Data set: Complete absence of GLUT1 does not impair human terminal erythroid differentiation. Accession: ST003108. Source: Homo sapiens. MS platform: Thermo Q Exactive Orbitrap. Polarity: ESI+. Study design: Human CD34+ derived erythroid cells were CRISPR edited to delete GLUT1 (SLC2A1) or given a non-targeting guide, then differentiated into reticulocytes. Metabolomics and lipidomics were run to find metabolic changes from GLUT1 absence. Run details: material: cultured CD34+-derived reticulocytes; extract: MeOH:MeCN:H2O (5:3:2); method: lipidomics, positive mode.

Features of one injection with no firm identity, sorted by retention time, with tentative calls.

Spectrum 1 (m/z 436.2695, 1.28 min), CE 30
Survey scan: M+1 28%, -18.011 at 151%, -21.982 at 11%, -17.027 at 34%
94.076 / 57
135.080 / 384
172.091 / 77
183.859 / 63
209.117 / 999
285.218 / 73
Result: [M+NH4]+ of C24H34O6, probably CC(C)OCC(O)COc1ccc(C(C)(C)c2ccc(OCC(O)CO)cc2)cc1. This scan alone may not settle the call.
Peak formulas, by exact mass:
- 209.117 C12H17O3+
- 135.080 C9H11O+
Candidates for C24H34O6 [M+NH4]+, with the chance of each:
- CC(C)OCC(O)COc1ccc(C(C)(C)c2ccc(OCC(O)CO)cc2)cc1 73%
- not listed 27%

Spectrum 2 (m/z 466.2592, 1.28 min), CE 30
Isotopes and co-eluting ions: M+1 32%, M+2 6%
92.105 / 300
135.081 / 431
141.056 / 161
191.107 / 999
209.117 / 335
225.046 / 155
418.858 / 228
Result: Ion C28H36NO5+, likely [M+NH4]+ of C28H32O5; structure open.
Peak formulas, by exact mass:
- 209.117 C12H17O3+
- 191.107 C12H15O2+
- 135.081 C9H11O+
Candidates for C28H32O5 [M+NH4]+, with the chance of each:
- CC(C)(c1ccc(OCC(O)COCc2ccccc2)cc1)c1ccc(OCC2CO2)cc1 (in silico) 19%
- not listed 81%

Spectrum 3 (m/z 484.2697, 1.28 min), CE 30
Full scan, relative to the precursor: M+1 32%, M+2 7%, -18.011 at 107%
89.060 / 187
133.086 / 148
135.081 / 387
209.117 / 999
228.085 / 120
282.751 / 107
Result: Ion formula probably C28H38NO6+. Another ion of the same compound would help confirm this.
Peak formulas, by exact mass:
- 209.117 C12H17O3+
- 135.081 C9H11O+

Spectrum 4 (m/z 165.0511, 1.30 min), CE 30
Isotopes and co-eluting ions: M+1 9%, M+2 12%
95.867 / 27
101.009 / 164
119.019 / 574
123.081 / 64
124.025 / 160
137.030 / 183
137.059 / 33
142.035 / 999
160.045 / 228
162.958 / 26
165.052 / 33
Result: Reads as magnesium adduct ion (MgC6H9N2O2+).

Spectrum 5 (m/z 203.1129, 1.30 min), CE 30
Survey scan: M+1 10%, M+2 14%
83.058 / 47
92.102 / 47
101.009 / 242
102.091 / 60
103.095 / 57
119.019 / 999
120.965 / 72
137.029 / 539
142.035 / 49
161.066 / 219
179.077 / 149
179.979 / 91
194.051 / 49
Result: Reads as magnesium adduct ion (MgC8H19O4+).

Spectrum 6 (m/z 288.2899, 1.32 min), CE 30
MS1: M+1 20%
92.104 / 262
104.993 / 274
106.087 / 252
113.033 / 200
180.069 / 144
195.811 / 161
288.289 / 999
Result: Ion formula probably C17H38NO2+.

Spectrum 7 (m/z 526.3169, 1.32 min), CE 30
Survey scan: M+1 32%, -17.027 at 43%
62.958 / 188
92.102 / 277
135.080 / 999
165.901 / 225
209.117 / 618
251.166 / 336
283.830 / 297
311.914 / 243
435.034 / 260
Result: Ion C31H44NO6+, likely [M+NH4]+ of C31H40O6; structure open. This scan alone may not settle the call.
Peak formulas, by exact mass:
- 251.166 C15H23O3+
- 209.117 C12H17O3+
- 135.080 C9H11O+
Candidates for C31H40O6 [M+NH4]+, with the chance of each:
- CC(C)OCC(O)COc1ccc(C(C)(C)c2ccc(OCC(O)COCc3ccccc3)cc2)cc1 (in silico) 17%
- not listed 83%

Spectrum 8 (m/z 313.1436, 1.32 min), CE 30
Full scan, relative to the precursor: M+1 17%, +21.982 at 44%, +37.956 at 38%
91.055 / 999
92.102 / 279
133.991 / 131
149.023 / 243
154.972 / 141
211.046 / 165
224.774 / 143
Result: Tentatively Benzyl butyl phthalate, CCCCOC(=O)c1ccccc1C(=O)OCc1ccccc1 or a related isomer (C19H20O4, [M+H]+). Likely class: Benzene and substituted derivatives. This scan alone may not settle the call.
Peak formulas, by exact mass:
- 149.023 C8H5O3+
- 91.055 C7H7+
Candidates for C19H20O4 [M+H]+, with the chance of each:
- Benzyl butyl phthalate, CCCCOC(=O)c1ccccc1C(=O)OCc1ccccc1 61%
- not listed 39%

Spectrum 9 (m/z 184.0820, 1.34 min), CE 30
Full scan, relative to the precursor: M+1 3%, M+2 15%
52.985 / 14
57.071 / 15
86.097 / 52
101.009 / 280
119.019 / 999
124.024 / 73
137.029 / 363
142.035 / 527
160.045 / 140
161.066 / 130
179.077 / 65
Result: Reads as magnesium adduct ion (MgC7H14NO3+).

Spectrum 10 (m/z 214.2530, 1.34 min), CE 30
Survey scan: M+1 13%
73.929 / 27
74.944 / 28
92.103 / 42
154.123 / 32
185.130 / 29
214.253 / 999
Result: The ion is C14H32N+.

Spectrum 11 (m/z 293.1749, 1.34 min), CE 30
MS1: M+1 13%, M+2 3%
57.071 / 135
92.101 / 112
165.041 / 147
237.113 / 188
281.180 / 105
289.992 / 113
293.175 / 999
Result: The ion is C17H25O4+. This scan alone may not settle the call.

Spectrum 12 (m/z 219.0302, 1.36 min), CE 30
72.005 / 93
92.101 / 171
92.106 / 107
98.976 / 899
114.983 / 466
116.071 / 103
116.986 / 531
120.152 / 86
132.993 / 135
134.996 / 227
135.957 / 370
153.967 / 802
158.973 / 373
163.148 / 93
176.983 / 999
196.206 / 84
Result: Likely inorganic or metal-containing ion. The spectrum may be mixed.

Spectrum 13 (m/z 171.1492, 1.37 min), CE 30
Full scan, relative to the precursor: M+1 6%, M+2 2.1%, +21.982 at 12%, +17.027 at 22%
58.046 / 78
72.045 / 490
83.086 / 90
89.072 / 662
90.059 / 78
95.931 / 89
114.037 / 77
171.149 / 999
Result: Ion C9H19N2O+, likely [M+H]+ of C9H18N2O; structure open.
Peak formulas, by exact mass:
- 171.149 C9H19N2O+ (precursor)
- 89.072 C3H9N2O+
- 83.086 C6H11+
- 72.045 C3H6NO+
Candidates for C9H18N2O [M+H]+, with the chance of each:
- 3-Cyclohexyl-1,1-dimethylurea, CN(C)C(=O)NC1CCCCC1 14%
- not listed 86%

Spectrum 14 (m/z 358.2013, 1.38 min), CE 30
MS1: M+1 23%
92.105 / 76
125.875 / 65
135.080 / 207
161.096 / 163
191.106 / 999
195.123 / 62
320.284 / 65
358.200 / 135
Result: The ion is C21H28NO4+. This scan alone may not settle the call.

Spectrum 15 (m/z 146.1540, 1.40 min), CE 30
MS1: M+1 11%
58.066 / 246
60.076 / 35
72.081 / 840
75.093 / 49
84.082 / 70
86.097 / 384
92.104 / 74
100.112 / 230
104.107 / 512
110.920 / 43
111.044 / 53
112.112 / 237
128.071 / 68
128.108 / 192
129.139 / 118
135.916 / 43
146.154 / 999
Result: Ion C8H20NO+, likely [M+H]+ of C8H19NO; structure open.
Peak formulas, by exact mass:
- 146.154 C8H20NO+ (precursor)
- 112.112 C7H14N+
- 104.107 C5H14NO+
- 100.112 C6H14N+
- 86.097 C5H12N+
- 84.082 C5H10N+
- 72.081 C4H10N+
- 58.066 C3H8N+

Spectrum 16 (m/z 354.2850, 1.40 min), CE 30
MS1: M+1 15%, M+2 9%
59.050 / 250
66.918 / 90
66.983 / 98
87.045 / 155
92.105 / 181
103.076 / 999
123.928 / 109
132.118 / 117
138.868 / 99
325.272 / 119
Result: Ion formula probably C17H40NO6+. This scan alone may not settle the call.
Peak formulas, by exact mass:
- 103.076 C5H11O2+
- 87.045 C4H7O2+
- 59.050 C3H7O+
Candidates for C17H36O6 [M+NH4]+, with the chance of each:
- CCCCCCOCCOCCOCCOCCOCCOC 14%
- not listed 86%

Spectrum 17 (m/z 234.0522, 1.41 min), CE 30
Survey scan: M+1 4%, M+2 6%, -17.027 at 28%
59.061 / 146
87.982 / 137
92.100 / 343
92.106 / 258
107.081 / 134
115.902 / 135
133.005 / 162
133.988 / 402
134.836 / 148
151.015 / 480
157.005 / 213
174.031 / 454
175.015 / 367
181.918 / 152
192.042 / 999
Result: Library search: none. Formula: undetermined. Precursor loses C2H2O to 192.042, C2H4O2 to 174.031.

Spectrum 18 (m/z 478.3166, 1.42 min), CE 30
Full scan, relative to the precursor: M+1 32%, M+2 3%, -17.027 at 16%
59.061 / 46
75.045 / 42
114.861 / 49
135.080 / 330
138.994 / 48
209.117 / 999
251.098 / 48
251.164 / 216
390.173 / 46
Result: Tentatively CC(C)OCC(O)COc1ccc(C(C)(C)c2ccc(OCC(O)COC(C)C)cc2)cc1 (C27H40O6, [M+NH4]+).
Peak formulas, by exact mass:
- 209.117 C12H17O3+
- 135.080 C9H11O+
- 75.045 C3H7O2+
Candidates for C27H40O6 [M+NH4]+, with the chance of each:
- CC(C)OCC(O)COc1ccc(C(C)(C)c2ccc(OCC(O)COC(C)C)cc2)cc1 59%
- not listed 41%

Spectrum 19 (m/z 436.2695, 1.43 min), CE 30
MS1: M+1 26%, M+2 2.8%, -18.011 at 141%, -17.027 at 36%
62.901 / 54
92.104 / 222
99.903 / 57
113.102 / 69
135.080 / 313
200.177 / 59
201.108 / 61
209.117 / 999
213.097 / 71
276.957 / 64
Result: Ion formula probably C24H38NO6+. This scan alone may not settle the call.
Peak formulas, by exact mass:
- 209.117 C12H17O3+
- 135.080 C9H11O+
